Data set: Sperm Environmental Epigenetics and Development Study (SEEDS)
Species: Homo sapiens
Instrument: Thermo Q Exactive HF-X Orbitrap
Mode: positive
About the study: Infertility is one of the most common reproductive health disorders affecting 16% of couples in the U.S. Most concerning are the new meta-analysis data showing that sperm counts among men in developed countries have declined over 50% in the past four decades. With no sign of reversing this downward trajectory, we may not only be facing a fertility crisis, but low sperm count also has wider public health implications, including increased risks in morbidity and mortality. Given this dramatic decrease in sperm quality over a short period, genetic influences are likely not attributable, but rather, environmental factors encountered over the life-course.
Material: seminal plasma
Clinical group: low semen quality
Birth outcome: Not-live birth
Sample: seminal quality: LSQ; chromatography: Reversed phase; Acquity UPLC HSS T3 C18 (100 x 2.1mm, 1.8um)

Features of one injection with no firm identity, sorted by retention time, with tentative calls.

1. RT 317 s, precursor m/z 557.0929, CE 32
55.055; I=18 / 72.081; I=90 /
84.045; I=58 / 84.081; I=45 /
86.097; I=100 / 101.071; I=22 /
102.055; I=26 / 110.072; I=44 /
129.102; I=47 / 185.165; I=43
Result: By mass alone: 129.102 C6H13N2O+, 110.072 C5H8N3+, 102.055 C4H8NO2+, 101.071 C4H9N2O+, 86.097 C5H12N+, 84.081 C5H10N+, 84.045 C4H6NO+, 72.081 C4H10N+, 55.055 C4H7+. Commonly read as 110.072 (histidine immonium), 86.097 (leucine or isoleucine immonium), 84.081 (lysine or pipecolate immonium), though other structures fit. No formula scored well. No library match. The spectrum may be mixed.

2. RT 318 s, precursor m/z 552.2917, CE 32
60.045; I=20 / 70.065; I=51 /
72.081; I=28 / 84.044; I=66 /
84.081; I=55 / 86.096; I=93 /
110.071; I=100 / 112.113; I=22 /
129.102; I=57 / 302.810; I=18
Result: By mass alone: 129.102 C6H13N2O+, 112.113 C7H14N+, 110.071 C5H8N3+, 86.096 C5H12N+, 84.081 C5H10N+, 84.044 C4H6NO+, 72.081 C4H10N+, 70.065 C4H8N+, 60.045 C2H6NO+. Commonly read as 110.071 (histidine immonium), 86.096 (leucine or isoleucine immonium), 84.081 (lysine or pipecolate immonium), though other structures fit. Candidate ion formulas, none certain: C27H42N3O9+ (score 0.48, explains 78%). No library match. The spectrum may be mixed.

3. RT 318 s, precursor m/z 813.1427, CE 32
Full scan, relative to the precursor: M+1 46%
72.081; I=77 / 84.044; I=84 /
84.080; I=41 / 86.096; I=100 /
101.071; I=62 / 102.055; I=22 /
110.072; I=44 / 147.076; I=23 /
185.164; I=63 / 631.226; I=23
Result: By mass alone: 147.076 C5H11N2O3+, 110.072 C5H8N3+, 102.055 C4H8NO2+, 101.071 C4H9N2O+, 86.096 C5H12N+, 84.044 C4H6NO+, 72.081 C4H10N+. Commonly read as 110.072 (histidine immonium), 86.096 (leucine or isoleucine immonium), 84.044 (glutamate or glutamine fragment), though other structures fit. No formula scored well. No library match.

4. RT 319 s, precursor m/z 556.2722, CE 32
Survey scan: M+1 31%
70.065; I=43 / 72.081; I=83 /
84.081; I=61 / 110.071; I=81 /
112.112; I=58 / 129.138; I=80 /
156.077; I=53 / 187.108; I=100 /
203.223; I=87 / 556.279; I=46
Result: Ion formula probably C23H38N7O9+. The call may need more than this one scan. Confidence 0.83.
Assigned peaks: 70.065 = C4H8N+; 72.081 = C4H10N+; 84.081 = C5H10N+; 110.071 = C5H8N3+; 112.112 = C7H14N+; 129.138 = C7H17N2+; 156.077 = C6H10N3O2+; 187.108 = C8H15N2O3+; 203.223 = C10H27N4+; 556.279 = C23H38N7O9+ (precursor)

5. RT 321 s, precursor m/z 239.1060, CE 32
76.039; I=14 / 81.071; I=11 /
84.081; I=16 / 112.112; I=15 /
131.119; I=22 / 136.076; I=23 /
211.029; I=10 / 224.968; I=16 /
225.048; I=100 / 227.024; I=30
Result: Ion formula probably C8H19N2O4S+. The spectrum may be mixed.

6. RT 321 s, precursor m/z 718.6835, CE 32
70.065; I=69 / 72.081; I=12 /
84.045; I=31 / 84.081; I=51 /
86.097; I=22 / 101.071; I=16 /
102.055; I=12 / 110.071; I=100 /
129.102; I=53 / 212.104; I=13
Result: By mass alone: 129.102 C6H13N2O+, 110.071 C5H8N3+, 102.055 C4H8NO2+, 101.071 C4H9N2O+, 86.097 C5H12N+, 84.081 C5H10N+, 84.045 C4H6NO+, 72.081 C4H10N+, 70.065 C4H8N+. Commonly read as 110.071 (histidine immonium), 86.097 (leucine or isoleucine immonium), 84.081 (lysine or pipecolate immonium), though other structures fit. No formula scored well. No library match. The spectrum may be mixed.

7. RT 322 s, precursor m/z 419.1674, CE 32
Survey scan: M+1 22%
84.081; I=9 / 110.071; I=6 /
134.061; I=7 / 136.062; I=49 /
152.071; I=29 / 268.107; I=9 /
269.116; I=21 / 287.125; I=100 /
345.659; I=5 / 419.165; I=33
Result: Mass differences fit C5H8O4 to 287.125. By mass alone: 152.071 C8H10NO2+, 136.062 C5H6N5+, 110.071 C5H8N3+, 84.081 C5H10N+. Commonly read as 136.062 (protonated adenine), though other structures fit. Candidate ion formulas, none certain: C18H23N6O6+ (score 0.47, explains 95%). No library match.

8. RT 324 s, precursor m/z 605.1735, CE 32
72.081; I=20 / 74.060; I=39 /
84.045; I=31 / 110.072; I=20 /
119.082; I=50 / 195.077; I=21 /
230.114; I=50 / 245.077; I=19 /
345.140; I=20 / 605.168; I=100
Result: By mass alone: 119.082 C4H11N2O2+, 110.072 C5H8N3+, 84.045 C4H6NO+, 74.060 C3H8NO+, 72.081 C4H10N+. Commonly read as 110.072 (histidine immonium), 84.045 (glutamate or glutamine fragment), though other structures fit. Candidate ion formulas, none certain: C26H29N4O13+ (score 0.09, explains 97%). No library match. The spectrum may be mixed.

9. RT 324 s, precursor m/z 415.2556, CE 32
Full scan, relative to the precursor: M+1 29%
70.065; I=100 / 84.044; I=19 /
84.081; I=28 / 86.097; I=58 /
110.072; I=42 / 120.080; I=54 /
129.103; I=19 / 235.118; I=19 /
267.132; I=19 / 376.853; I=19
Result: By mass alone: 110.072 C5H8N3+, 86.097 C5H12N+, 84.081 C5H10N+, 84.044 C4H6NO+, 70.065 C4H8N+. Commonly read as 110.072 (histidine immonium), 86.097 (leucine or isoleucine immonium), 84.081 (lysine or pipecolate immonium), though other structures fit. No formula scored well. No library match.

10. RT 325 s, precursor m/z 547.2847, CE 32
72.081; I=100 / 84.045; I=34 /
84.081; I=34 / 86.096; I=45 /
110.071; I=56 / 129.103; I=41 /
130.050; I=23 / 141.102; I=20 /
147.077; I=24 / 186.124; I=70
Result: By mass alone: 147.077 C5H11N2O3+, 141.102 C7H13N2O+, 130.050 C5H8NO3+, 110.071 C5H8N3+, 86.096 C5H12N+, 84.081 C5H10N+, 84.045 C4H6NO+, 72.081 C4H10N+. Commonly read as 110.071 (histidine immonium), 86.096 (leucine or isoleucine immonium), 84.081 (lysine or pipecolate immonium), though other structures fit. No formula scored well. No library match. The spectrum may be mixed.

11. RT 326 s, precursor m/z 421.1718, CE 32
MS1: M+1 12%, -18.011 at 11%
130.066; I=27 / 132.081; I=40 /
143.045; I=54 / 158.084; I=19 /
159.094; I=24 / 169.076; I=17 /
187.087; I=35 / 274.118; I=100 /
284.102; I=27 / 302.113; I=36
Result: The ion is C19H25N4O7+. Likely class: Polypeptides. Confidence 1.00.
Assigned peaks: 130.066 = C9H8N+; 132.081 = C9H10N+; 143.045 = C5H7N2O3+; 158.084 = C10H10N2+•; 169.076 = C11H9N2+; 187.087 = C11H11N2O+; 284.102 = C15H14N3O3+; 302.113 = C15H16N3O4+

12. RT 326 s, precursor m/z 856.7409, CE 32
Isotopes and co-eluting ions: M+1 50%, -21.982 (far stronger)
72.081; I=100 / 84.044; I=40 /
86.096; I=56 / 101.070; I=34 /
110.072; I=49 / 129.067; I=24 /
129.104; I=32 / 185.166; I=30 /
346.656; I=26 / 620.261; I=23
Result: By mass alone: 110.072 C5H8N3+, 86.096 C5H12N+, 84.044 C4H6NO+, 72.081 C4H10N+. Commonly read as 110.072 (histidine immonium), 86.096 (leucine or isoleucine immonium), 84.044 (glutamate or glutamine fragment), though other structures fit. No formula scored well. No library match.

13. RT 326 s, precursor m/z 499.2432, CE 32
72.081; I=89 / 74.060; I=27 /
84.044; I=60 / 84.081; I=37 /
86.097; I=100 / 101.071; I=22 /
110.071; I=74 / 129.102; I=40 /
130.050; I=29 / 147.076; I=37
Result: By mass alone: 147.076 C5H11N2O3+, 130.050 C5H8NO3+, 129.102 C6H13N2O+, 110.071 C5H8N3+, 101.071 C4H9N2O+, 86.097 C5H12N+, 84.081 C5H10N+, 84.044 C4H6NO+, 74.060 C3H8NO+, 72.081 C4H10N+. Commonly read as 110.071 (histidine immonium), 86.097 (leucine or isoleucine immonium), 84.081 (lysine or pipecolate immonium), though other structures fit. No formula scored well. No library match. The spectrum may be mixed.

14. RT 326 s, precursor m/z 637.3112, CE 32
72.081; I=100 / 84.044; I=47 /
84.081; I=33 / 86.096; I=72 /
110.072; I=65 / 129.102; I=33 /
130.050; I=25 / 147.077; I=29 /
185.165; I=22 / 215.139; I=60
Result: By mass alone: 147.077 C5H11N2O3+, 130.050 C5H8NO3+, 129.102 C6H13N2O+, 110.072 C5H8N3+, 86.096 C5H12N+, 84.081 C5H10N+, 84.044 C4H6NO+, 72.081 C4H10N+. Commonly read as 110.072 (histidine immonium), 86.096 (leucine or isoleucine immonium), 84.081 (lysine or pipecolate immonium), though other structures fit. No formula scored well. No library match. The spectrum may be mixed.

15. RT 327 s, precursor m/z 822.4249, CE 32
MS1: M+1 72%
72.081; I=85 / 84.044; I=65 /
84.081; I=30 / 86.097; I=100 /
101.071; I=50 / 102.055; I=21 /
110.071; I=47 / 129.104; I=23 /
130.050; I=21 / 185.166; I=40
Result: By mass alone: 130.050 C5H8NO3+, 110.071 C5H8N3+, 102.055 C4H8NO2+, 101.071 C4H9N2O+, 86.097 C5H12N+, 84.081 C5H10N+, 84.044 C4H6NO+, 72.081 C4H10N+. Commonly read as 110.071 (histidine immonium), 86.097 (leucine or isoleucine immonium), 84.081 (lysine or pipecolate immonium), though other structures fit. No formula scored well. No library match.

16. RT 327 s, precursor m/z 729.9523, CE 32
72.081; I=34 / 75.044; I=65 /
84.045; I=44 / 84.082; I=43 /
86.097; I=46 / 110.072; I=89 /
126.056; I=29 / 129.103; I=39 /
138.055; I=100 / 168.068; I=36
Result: By mass alone: 138.055 C7H8NO2+, 110.072 C5H8N3+, 86.097 C5H12N+, 84.045 C4H6NO+, 75.044 C3H7O2+, 72.081 C4H10N+. Commonly read as 110.072 (histidine immonium), 86.097 (leucine or isoleucine immonium), 84.045 (glutamate or glutamine fragment), though other structures fit. No formula scored well. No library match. The spectrum may be mixed.

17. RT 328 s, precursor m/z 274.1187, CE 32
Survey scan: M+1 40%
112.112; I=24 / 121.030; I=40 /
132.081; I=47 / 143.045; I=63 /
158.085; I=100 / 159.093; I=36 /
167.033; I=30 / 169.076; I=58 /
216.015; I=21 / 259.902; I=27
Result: By mass alone: 143.045 C5H7N2O3+, 132.081 C9H10N+, 112.112 C7H14N+. No formula scored well. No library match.

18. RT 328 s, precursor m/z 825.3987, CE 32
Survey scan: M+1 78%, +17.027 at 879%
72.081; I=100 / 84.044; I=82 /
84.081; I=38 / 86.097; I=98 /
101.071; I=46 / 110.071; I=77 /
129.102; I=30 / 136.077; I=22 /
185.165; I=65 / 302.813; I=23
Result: By mass alone: 129.102 C6H13N2O+, 110.071 C5H8N3+, 101.071 C4H9N2O+, 86.097 C5H12N+, 84.081 C5H10N+, 84.044 C4H6NO+, 72.081 C4H10N+. Commonly read as 110.071 (histidine immonium), 86.097 (leucine or isoleucine immonium), 84.081 (lysine or pipecolate immonium), though other structures fit. No formula scored well. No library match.

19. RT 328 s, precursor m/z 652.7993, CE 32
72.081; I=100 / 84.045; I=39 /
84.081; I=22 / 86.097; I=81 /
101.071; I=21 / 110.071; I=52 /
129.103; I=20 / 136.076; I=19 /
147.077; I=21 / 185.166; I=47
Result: By mass alone: 147.077 C5H11N2O3+, 136.076 C8H10NO+, 110.071 C5H8N3+, 101.071 C4H9N2O+, 86.097 C5H12N+, 84.081 C5H10N+, 84.045 C4H6NO+, 72.081 C4H10N+. Commonly read as 136.076 (tyrosine immonium), 110.071 (histidine immonium), 86.097 (leucine or isoleucine immonium), though other structures fit. No formula scored well. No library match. The spectrum may be mixed.

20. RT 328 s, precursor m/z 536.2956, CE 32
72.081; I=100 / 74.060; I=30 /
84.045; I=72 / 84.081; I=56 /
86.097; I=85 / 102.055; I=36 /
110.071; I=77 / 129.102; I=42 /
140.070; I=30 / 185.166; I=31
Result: By mass alone: 140.070 C7H10NO2+, 129.102 C6H13N2O+, 110.071 C5H8N3+, 102.055 C4H8NO2+, 86.097 C5H12N+, 84.081 C5H10N+, 84.045 C4H6NO+, 74.060 C3H8NO+, 72.081 C4H10N+. Commonly read as 110.071 (histidine immonium), 86.097 (leucine or isoleucine immonium), 84.081 (lysine or pipecolate immonium), though other structures fit. No formula scored well. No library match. The spectrum may be mixed.

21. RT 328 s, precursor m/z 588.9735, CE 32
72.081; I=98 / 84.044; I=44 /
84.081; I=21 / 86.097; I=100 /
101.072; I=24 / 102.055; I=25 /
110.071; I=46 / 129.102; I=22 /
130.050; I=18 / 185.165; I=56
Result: By mass alone: 130.050 C5H8NO3+, 129.102 C6H13N2O+, 110.071 C5H8N3+, 102.055 C4H8NO2+, 101.072 C4H9N2O+, 86.097 C5H12N+, 84.081 C5H10N+, 84.044 C4H6NO+, 72.081 C4H10N+. Commonly read as 110.071 (histidine immonium), 86.097 (leucine or isoleucine immonium), 84.081 (lysine or pipecolate immonium), though other structures fit. No formula scored well. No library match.

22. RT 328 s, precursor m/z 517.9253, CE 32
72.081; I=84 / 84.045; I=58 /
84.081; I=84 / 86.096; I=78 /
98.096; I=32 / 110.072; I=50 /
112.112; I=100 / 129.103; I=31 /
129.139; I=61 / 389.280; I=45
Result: By mass alone: 129.139 C7H17N2+, 129.103 C6H13N2O+, 112.112 C7H14N+, 98.096 C6H12N+, 86.096 C5H12N+, 84.081 C5H10N+, 84.045 C4H6NO+, 72.081 C4H10N+. Commonly read as 86.096 (leucine or isoleucine immonium), 84.081 (lysine or pipecolate immonium), 84.045 (glutamate or glutamine fragment), though other structures fit. No formula scored well. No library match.

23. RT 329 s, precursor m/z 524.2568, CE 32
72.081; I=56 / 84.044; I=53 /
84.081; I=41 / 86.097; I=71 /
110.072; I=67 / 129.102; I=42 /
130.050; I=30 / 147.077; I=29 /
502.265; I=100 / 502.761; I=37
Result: By mass alone: 130.050 C5H8NO3+, 110.072 C5H8N3+, 86.097 C5H12N+, 84.081 C5H10N+, 84.044 C4H6NO+, 72.081 C4H10N+. Commonly read as 110.072 (histidine immonium), 86.097 (leucine or isoleucine immonium), 84.081 (lysine or pipecolate immonium), though other structures fit. No formula scored well. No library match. The spectrum may be mixed.

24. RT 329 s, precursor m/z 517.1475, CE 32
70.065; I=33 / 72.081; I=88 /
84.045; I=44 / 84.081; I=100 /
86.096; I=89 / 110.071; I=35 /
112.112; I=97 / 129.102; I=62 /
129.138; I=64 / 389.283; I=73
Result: By mass alone: 129.102 C6H13N2O+, 112.112 C7H14N+, 110.071 C5H8N3+, 86.096 C5H12N+, 84.081 C5H10N+, 84.045 C4H6NO+, 72.081 C4H10N+, 70.065 C4H8N+. Commonly read as 110.071 (histidine immonium), 86.096 (leucine or isoleucine immonium), 84.081 (lysine or pipecolate immonium), though other structures fit. No formula scored well. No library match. The spectrum may be mixed.

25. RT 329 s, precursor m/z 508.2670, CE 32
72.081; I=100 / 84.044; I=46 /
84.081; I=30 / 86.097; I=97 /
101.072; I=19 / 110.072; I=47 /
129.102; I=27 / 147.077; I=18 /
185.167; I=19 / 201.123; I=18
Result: By mass alone: 129.102 C6H13N2O+, 110.072 C5H8N3+, 101.072 C4H9N2O+, 86.097 C5H12N+, 84.081 C5H10N+, 84.044 C4H6NO+, 72.081 C4H10N+. Commonly read as 110.072 (histidine immonium), 86.097 (leucine or isoleucine immonium), 84.081 (lysine or pipecolate immonium), though other structures fit. No formula scored well. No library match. The spectrum may be mixed.

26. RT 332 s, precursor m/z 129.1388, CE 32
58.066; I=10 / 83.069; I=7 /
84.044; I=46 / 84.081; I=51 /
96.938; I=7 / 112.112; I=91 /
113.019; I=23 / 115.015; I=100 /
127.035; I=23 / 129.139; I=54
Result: The ion is C7H17N2+. May be an in-source fragment. The spectrum may be mixed.

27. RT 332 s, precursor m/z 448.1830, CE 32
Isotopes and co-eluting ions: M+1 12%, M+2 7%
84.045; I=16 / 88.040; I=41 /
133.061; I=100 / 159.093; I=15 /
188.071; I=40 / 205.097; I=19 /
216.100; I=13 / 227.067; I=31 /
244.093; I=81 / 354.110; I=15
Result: [M+H]+ of C20H25N5O7; a weak lead is NC(=O)CCC(NC(=O)C(N)CC(=O)O)C(=O)NC(Cc1c[nH]c2ccccc12)C(=O)O or something close to it. Confidence 0.58.
Possible structures for C20H25N5O7 [M+H]+ (probability): 0.58 NC(=O)CCC(NC(=O)C(N)CC(=O)O)C(=O)NC(Cc1c[nH]c2ccccc12)C(=O)O; 0.42 not listed
Assigned peaks: 84.045 = C4H6NO+; 88.040 = C3H6NO2+; 133.061 = C4H9N2O3+; 159.093 = C10H11N2+; 188.071 = C11H10NO2+; 205.097 = C11H13N2O2+; 227.067 = C9H11N2O5+; 244.093 = C9H14N3O5+

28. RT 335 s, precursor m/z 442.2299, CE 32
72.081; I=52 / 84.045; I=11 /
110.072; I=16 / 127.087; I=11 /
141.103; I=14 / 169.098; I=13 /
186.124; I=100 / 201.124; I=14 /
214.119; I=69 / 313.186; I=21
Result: Ion formula probably C19H32N5O7+. Confidence 0.78.
Assigned peaks: 72.081 = C4H10N+; 84.045 = C4H6NO+; 110.072 = C5H8N3+; 127.087 = C6H11N2O+; 141.103 = C7H13N2O+; 169.098 = C8H13N2O2+; 186.124 = C8H16N3O2+; 201.124 = C9H17N2O3+; 214.119 = C9H16N3O3+

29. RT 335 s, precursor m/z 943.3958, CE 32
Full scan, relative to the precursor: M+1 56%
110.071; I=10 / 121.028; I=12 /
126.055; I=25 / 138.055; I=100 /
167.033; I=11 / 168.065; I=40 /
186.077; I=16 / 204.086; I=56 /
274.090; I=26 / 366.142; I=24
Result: By mass alone: 168.065 C8H10NO3+, 138.055 C7H8NO2+, 126.055 C6H8NO2+, 110.071 C5H8N3+. No formula scored well. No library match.

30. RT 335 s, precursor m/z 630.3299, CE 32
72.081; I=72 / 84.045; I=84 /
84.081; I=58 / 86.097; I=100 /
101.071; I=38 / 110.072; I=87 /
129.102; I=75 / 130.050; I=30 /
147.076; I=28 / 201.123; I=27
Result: By mass alone: 130.050 C5H8NO3+, 129.102 C6H13N2O+, 110.072 C5H8N3+, 101.071 C4H9N2O+, 86.097 C5H12N+, 84.081 C5H10N+, 84.045 C4H6NO+, 72.081 C4H10N+. Commonly read as 110.072 (histidine immonium), 86.097 (leucine or isoleucine immonium), 84.081 (lysine or pipecolate immonium), though other structures fit. No formula scored well. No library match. The spectrum may be mixed.

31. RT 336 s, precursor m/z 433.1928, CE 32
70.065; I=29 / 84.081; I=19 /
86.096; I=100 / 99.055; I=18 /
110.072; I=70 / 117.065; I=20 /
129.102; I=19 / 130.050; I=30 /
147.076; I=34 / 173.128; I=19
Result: By mass alone: 173.128 C8H17N2O2+, 147.076 C5H11N2O3+, 130.050 C5H8NO3+, 129.102 C6H13N2O+, 110.072 C5H8N3+, 99.055 C4H7N2O+, 86.096 C5H12N+, 84.081 C5H10N+, 70.065 C4H8N+. Commonly read as 110.072 (histidine immonium), 86.096 (leucine or isoleucine immonium), 84.081 (lysine or pipecolate immonium), though other structures fit. Candidate ion formulas, none certain: C17H29N4O9+ (score 0.28, explains 78%). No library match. The spectrum may be mixed.

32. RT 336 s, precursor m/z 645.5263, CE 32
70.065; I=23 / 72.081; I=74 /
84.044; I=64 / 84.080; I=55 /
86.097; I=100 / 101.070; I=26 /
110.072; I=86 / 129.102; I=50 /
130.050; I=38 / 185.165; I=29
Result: By mass alone: 130.050 C5H8NO3+, 129.102 C6H13N2O+, 110.072 C5H8N3+, 86.097 C5H12N+, 84.080 C5H10N+, 84.044 C4H6NO+, 72.081 C4H10N+, 70.065 C4H8N+. Commonly read as 110.072 (histidine immonium), 86.097 (leucine or isoleucine immonium), 84.080 (lysine or pipecolate immonium), though other structures fit. No formula scored well. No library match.

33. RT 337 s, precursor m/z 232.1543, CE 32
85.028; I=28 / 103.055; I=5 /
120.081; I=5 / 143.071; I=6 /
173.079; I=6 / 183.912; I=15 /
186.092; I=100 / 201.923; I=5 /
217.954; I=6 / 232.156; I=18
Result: The ion is C11H22NO4+. This scan alone may not settle the call. Much of the strong signal is not assigned to this ion. The spectrum may be mixed.

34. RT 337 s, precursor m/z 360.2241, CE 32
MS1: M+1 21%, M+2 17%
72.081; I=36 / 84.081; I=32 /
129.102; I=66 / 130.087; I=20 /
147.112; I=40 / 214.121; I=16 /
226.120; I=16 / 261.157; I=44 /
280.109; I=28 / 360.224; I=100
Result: [M+H]+ of C15H29N5O5; a weak lead is Asn-Val-Lys, CC(C)C(NC(=O)C(N)CC(N)=O)C(=O)NC(CCCCN)C(=O)O or something close to it. Likely class: Polypeptides. Confidence 0.51.
Possible structures for C15H29N5O5 [M+H]+ (probability): 0.41 Asn-Val-Lys, CC(C)C(NC(=O)C(N)CC(N)=O)C(=O)NC(CCCCN)C(=O)O; 0.03 valylasparagyllysine, CC(C)C(N)C(=O)NC(CC(N)=O)C(=O)NC(CCCCN)C(=O)O; 0.56 not listed
Assigned peaks: 72.081 = C4H10N+; 84.081 = C5H10N+; 129.102 = C6H13N2O+; 130.087 = C6H12NO2+; 147.112 = C6H15N2O2+; 226.120 = C10H16N3O3+; 360.224 = C15H30N5O5+ (precursor)
